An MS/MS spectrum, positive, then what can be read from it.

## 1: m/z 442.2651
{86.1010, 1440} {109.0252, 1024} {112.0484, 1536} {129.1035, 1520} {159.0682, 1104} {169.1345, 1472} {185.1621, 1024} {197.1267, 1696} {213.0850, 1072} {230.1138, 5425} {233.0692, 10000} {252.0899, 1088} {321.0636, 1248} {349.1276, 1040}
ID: Best ion formula, uncertain: C20H36N5O6+. This spectrum alone may not be enough to confirm it. RT = 72 s

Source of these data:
Source given for the study: Homo sapiens
Mass spectrometer: maXis
Study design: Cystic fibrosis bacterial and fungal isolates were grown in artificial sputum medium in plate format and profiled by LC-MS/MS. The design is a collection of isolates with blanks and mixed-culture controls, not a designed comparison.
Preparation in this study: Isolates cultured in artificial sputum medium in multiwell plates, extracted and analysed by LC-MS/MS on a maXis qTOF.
Material: culture
Medium: artificial sputum medium
Title: CF Strains ASM Media
